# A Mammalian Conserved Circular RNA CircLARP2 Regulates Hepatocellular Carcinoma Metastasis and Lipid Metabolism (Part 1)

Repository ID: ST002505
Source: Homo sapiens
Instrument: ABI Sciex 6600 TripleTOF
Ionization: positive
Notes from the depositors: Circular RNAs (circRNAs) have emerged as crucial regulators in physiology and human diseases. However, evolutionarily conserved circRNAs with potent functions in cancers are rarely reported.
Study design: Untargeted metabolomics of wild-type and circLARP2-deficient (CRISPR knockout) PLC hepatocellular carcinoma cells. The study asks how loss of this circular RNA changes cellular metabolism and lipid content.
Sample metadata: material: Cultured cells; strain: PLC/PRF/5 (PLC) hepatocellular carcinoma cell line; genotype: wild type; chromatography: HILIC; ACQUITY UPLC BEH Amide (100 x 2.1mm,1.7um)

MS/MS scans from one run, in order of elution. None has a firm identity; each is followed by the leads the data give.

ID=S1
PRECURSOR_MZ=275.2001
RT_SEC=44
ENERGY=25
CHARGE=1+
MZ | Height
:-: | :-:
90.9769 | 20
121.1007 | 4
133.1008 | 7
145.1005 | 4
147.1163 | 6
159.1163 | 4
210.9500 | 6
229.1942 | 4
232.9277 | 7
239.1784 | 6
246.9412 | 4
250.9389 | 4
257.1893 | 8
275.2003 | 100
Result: Ion formula C18H27O2+; adduct and structure open.

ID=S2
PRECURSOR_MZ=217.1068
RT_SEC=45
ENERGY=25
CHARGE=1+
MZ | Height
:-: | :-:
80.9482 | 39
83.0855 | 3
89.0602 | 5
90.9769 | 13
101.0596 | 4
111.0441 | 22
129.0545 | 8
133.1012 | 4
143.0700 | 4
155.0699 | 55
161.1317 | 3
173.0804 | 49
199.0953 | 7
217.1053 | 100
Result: Small ions: 155.0699 C8H11O3+, 143.0700 C7H11O3+, 129.0545 C6H9O3+, 111.0441 C6H7O2+, 101.0596 C5H9O2+, 89.0602 C4H9O2+, 83.0855 C6H11+. Formula: undetermined. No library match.

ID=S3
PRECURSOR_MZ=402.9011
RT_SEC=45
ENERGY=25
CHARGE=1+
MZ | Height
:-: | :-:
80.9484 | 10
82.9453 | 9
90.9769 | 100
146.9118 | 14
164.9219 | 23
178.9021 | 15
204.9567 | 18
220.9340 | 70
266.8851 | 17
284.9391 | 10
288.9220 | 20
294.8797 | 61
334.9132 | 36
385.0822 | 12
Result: Reads as inorganic or metal-containing ion. (p = 0.80)

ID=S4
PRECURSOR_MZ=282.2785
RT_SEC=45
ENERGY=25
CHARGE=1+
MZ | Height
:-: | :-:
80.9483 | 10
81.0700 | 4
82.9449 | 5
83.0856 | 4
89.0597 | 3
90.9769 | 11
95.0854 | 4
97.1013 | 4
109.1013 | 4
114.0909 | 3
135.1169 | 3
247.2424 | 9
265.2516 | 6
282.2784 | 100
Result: Ion formula C18H36NO+; adduct and structure open.

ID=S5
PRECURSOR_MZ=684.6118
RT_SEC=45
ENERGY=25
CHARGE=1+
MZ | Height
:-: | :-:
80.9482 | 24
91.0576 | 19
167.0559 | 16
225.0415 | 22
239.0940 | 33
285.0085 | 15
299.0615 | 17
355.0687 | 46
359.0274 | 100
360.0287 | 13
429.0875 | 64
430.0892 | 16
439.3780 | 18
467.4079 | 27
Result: Reads as siloxane background ion. (p = 0.95) The spectrum may be mixed.

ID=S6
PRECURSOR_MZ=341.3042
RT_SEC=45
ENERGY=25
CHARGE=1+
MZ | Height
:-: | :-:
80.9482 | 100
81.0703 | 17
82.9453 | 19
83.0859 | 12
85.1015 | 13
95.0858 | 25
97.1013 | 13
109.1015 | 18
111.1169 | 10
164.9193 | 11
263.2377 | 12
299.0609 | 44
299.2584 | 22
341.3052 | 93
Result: Best ion formula, uncertain: C21H41O3+. The spectrum may be mixed.

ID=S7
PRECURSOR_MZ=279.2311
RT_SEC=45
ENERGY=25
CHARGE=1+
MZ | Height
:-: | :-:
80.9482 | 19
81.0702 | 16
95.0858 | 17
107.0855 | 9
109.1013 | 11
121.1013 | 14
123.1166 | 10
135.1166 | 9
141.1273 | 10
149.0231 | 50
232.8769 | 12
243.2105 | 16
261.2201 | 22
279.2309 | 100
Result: Ion formula C18H31O2+; adduct and structure open. Class: Fatty Acyls. (p = 1.00).
Annotated peaks: 81.0702 = C6H9+; 95.0858 = C7H11+; 107.0855 = C8H11+; 109.1013 = C8H13+; 121.1013 = C9H13+; 123.1166 = C9H15+; 135.1166 = C10H15+; 141.1273 = C9H17O+; 243.2105 = C18H27+ (2 H2O lost); 279.2309 = C18H31O2+ precursor

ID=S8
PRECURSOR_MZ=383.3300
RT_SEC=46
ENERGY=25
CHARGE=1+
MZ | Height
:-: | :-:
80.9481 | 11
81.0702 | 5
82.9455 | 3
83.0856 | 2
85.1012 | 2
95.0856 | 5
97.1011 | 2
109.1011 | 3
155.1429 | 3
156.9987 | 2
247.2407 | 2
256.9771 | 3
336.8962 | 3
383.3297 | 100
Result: Best ion formula, uncertain: C27H43O+. The call may need more than this one scan.

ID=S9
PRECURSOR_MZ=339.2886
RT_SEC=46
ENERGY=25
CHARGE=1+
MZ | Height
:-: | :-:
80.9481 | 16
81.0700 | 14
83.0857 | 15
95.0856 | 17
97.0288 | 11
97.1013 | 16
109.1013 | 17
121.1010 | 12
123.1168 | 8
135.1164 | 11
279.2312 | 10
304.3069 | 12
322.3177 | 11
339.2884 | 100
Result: Tentatively the lipid MG 18:1 (C21H40O4, [M+H-H2O]+). (p = 0.59).
Annotated peaks: 81.0700 = C6H9+; 83.0857 = C6H11+; 95.0856 = C7H11+; 97.0288 = C5H5O2+; 97.1013 = C7H13+; 109.1013 = C8H13+; 121.1010 = C9H13+; 123.1168 = C9H15+; 135.1164 = C10H15+; 279.2312 = C18H31O2+ (C3H8O lost); 339.2884 = C21H39O3+ precursor

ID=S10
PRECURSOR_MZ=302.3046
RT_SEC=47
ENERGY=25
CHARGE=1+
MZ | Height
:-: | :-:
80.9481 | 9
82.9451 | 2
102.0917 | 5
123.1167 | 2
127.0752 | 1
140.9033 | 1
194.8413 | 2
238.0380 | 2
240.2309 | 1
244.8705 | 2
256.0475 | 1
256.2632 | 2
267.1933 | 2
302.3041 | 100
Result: Best ion formula, uncertain: C18H40NO2+. The spectrum may be mixed.

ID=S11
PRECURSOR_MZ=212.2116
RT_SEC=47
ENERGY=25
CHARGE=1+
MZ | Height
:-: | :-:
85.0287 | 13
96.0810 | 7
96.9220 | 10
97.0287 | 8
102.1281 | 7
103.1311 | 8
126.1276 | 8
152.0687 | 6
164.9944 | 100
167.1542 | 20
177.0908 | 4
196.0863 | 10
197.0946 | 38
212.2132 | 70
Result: Best ion formula, uncertain: C12H26N3+. The call may need more than this one scan. The spectrum may be mixed.

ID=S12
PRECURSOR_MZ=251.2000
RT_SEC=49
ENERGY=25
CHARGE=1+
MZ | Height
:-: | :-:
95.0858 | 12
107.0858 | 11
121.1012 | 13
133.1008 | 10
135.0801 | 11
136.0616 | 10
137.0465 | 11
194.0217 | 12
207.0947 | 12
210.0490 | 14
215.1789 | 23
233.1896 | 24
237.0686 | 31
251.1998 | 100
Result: Ion formula C16H27O2+; adduct and structure open. (p = 1.00).
Annotated peaks: 95.0858 = C7H11+; 107.0858 = C8H11+; 121.1012 = C9H13+; 133.1008 = C10H13+; 135.0801 = C9H11O+; 215.1789 = C16H23+ (2 H2O lost); 233.1896 = C16H25O+ (H2O lost); 251.1998 = C16H27O2+ precursor

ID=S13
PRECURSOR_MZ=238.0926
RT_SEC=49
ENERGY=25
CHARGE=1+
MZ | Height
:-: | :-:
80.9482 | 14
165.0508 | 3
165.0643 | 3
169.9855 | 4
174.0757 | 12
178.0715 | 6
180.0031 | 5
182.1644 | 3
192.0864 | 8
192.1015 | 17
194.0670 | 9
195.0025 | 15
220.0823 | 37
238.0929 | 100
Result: Ion C9H12N5O3+, likely [M+H]+ of C9H11N5O3; structure open. (p = 0.74).
Candidates for C9H11N5O3 [M+H]+, with the chance of each: Biopterin, CC(O)C(O)c1cnc2[nH]c(=N)nc(O)c2n1: 0.14; 7-[(1R,2S)-1,2-dihydroxypropyl]-2-imino-4aH-pteridin-4-one, CC(O)C(O)C1=NC2=NC(=N)NC(=O)C2N=C1: 0.07; other: 0.79
Annotated peaks: 178.0715 = C7H8N5O+ (C2H4O2 lost); 194.0670 = C7H8N5O2+ (C2H4O lost); 220.0823 = C9H10N5O2+ (H2O lost); 238.0929 = C9H12N5O3+ precursor

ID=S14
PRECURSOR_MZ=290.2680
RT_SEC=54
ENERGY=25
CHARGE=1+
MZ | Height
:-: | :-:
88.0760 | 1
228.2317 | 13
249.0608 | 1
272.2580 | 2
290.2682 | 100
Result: Ion C16H36NO3+, likely [M+H]+ of C16H35NO3; structure open. (p = 0.81).
Candidates for C16H35NO3 [M+H]+, with the chance of each: N,N-bis(2-hydroxyethyl)dodecan-1-amine oxide, CCCCCCCCCCCC[N+]([O-])(CCO)CCO: 0.23; 2-[decyl-[2-(2-hydroxyethoxy)ethyl]amino]ethanol, CCCCCCCCCCN(CCO)CCOCCO: 0.21; 1-[bis(2-hydroxyethyl)amino]dodecan-2-ol, CCCCCCCCCCC(O)CN(CCO)CCO: 0.05; other: 0.51
Annotated peaks: 88.0760 = C4H10NO+; 228.2317 = C14H30NO+ (C2H6O2 lost); 272.2580 = C16H34NO2+ (H2O lost); 290.2682 = C16H36NO3+ precursor

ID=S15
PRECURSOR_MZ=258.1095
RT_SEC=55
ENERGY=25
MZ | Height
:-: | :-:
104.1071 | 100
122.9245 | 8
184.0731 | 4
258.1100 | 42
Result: Ranked ion formulas (unconfirmed): C8H21NO6P+, score 0.76; C10H21KNO4+, score 0.12. If C8H21NO6P+: peaks explained: 184.0731 C5H15NO4P+, 104.1071 C5H14NO+. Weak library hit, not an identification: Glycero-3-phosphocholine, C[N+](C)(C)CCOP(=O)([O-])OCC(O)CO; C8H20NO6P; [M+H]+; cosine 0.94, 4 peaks.

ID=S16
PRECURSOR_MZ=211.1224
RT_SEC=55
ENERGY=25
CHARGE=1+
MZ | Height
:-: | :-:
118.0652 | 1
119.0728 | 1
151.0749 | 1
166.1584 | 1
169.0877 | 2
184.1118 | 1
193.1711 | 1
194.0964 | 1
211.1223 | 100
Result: Best ion formula, uncertain: C14H15N2+. (p = 0.65).
Candidates for C14H14N2 [M+H]+, with the chance of each: 4-[(E)-2-(4-aminophenyl)ethenyl]aniline, Nc1ccc(C=Cc2ccc(N)cc2)cc1: 0.42; other: 0.58
Annotated peaks: 118.0652 = C8H8N+ (C6H7N lost); 119.0728 = C8H9N+•; 169.0877 = C12H11N+•; 184.1118 = C13H14N+ (HCN lost); 194.0964 = C14H12N+ (NH3 lost); 211.1223 = C14H15N2+ precursor

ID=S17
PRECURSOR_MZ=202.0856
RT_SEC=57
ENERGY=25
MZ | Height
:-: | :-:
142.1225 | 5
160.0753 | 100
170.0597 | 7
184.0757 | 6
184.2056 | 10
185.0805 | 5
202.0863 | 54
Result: Best ion formula, uncertain: C12H12NO2+. (p = 0.73) The spectrum may be mixed.
Annotated peaks: 160.0753 = C10H10NO+ (C2H2O lost); 170.0597 = C11H8NO+ (CH4O lost); 184.0757 = C12H10NO+ (H2O lost); 202.0863 = C12H12NO2+ precursor

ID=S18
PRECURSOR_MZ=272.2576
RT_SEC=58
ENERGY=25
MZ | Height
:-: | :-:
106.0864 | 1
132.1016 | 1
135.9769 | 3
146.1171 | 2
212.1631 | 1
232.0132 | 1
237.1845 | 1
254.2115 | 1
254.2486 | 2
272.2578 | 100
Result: Best ion formula, uncertain: C16H34NO2+. (p = 0.70).
Annotated peaks: 106.0864 = C4H12NO2+; 132.1016 = C6H14NO2+; 146.1171 = C7H16NO2+; 254.2486 = C16H32NO+ (H2O lost); 272.2578 = C16H34NO2+ precursor

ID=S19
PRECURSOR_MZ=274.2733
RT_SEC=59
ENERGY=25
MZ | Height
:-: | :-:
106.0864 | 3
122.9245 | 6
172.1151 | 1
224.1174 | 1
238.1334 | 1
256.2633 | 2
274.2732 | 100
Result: Best ion formula, uncertain: C16H36NO2+.

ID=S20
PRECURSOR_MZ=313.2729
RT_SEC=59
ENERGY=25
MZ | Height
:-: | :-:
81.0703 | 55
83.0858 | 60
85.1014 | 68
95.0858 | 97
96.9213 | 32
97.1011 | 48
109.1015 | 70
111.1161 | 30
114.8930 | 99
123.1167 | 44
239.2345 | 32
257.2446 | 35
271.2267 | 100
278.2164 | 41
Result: Tentatively the lipid MG 16:0 (C19H38O4, [M+H-H2O]+). (p = 0.68).
Annotated peaks: 81.0703 = C6H9+; 83.0858 = C6H11+; 85.1014 = C6H13+; 95.0858 = C7H11+; 97.1011 = C7H13+; 109.1015 = C8H13+; 111.1161 = C8H15+; 123.1167 = C9H15+; 271.2267 = C16H31O3+ (C3H6 lost)

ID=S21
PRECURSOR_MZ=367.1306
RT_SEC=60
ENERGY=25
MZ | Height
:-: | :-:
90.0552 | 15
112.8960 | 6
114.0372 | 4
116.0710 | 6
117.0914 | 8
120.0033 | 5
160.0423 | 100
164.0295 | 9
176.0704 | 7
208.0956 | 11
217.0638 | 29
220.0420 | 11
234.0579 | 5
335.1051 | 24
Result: Tentatively COC(=O)C(NC(=O)Cc1ccccc1)C1NC(C(=O)O)C(C)(C)S1 (C17H22N2O5S, [M+H]+). A better scan would help confirm this. (p = 0.54).
Candidates for C17H22N2O5S [M+H]+, with the chance of each: COC(=O)C(NC(=O)Cc1ccccc1)C1NC(C(=O)O)C(C)(C)S1: 0.54; other: 0.46
Annotated peaks: 90.0552 = C3H8NO2+; 114.0372 = C5H8NS+; 116.0710 = C5H10NO2+; 117.0914 = C6H13O2+; 160.0423 = C6H10NO2S+; 176.0704 = C10H10NO2+; 217.0638 = C8H13N2O3S+; 220.0420 = C11H10NO2S+; 234.0579 = C12H12NO2S+; 335.1051 = C16H19N2O4S+ (CH4O lost)

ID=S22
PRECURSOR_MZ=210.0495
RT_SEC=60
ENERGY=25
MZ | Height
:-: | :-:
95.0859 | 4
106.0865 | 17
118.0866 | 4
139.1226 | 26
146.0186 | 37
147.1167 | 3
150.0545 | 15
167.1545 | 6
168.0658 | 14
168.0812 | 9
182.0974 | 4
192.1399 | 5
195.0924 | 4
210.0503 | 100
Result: Formula: undetermined. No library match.

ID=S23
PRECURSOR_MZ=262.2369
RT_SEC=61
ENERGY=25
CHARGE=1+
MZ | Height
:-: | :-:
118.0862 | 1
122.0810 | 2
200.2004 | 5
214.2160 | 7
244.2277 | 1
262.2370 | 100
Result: Ion C14H32NO3+, likely [M+H]+ of C14H31NO3; structure open. A better scan would help confirm this. (p = 0.77).
Candidates for C14H31NO3 [M+H]+, with the chance of each: N,N-bis(2-hydroxyethyl)decan-1-amine oxide, CCCCCCCCCC[N+]([O-])(CCO)CCO: 0.44; other: 0.56
Annotated peaks: 118.0862 = C5H12NO2+; 122.0810 = C4H12NO3+; 200.2004 = C12H26NO+ (C2H6O2 lost); 214.2160 = C13H28NO+ (CH4O2 lost); 244.2277 = C14H30NO2+ (H2O lost); 262.2370 = C14H32NO3+ precursor

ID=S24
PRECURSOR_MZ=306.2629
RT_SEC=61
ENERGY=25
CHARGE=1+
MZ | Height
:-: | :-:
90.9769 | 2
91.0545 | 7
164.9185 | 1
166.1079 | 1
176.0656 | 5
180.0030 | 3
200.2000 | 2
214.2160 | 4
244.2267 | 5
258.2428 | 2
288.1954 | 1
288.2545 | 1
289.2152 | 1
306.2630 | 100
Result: Small ions: 166.1079 C6H16NO4+, 91.0545 C7H7+. Formula: undetermined. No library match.

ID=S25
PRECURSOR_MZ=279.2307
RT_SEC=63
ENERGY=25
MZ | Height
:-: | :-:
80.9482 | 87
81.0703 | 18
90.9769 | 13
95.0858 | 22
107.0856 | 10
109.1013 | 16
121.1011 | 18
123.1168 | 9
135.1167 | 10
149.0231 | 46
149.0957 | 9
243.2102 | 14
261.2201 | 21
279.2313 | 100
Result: Ion formula C18H31O2+; adduct and structure open.

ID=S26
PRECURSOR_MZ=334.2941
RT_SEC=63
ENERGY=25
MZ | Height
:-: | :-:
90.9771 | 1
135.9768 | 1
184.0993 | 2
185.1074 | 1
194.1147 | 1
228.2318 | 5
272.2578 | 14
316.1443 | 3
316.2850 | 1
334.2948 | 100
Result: Ion C18H40NO4+, likely [M+H]+ of C18H39NO4; structure open. A better scan would help confirm this. (p = 0.88).
Candidates for C18H39NO4 [M+H]+, with the chance of each: CCCCCCCCCCCC[N+]([O-])(CCO)CCOCCO (in silico): 0.11; 3-[2,3-dihydroxypropyl(dodecyl)amino]propane-1,2-diol, CCCCCCCCCCCCN(CC(O)CO)CC(O)CO: 0.10; other: 0.79
Annotated peaks: 228.2318 = C14H30NO+; 272.2578 = C16H34NO2+ (C2H6O2 lost); 316.2850 = C18H38NO3+ (H2O lost); 334.2948 = C18H40NO4+ precursor

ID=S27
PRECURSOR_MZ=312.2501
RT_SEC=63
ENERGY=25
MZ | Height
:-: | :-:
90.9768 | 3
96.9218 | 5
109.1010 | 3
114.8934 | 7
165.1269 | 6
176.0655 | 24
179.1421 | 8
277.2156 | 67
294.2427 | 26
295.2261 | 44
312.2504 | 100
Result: Best ion formula, uncertain: C16H35NNaO3+. This ion alone may not settle the call.

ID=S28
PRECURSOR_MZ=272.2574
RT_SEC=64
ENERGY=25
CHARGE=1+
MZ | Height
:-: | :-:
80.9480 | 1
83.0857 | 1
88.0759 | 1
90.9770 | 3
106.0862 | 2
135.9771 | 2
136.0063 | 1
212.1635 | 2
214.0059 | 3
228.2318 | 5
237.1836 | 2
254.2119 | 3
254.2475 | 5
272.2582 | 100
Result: Ion formula C16H34NO2+; adduct and structure open.

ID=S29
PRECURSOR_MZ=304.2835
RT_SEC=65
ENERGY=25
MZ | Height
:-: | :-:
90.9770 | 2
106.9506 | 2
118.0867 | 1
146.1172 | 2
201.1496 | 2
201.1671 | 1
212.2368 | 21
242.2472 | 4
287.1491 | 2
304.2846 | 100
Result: Best ion formula, uncertain: C17H38NO3+. (p = 0.83).
Annotated peaks: 118.0867 = C5H12NO2+; 146.1172 = C7H16NO2+; 212.2368 = C14H30N+ (C3H8O3 lost); 242.2472 = C15H32NO+ (C2H6O2 lost); 304.2846 = C17H38NO3+ precursor
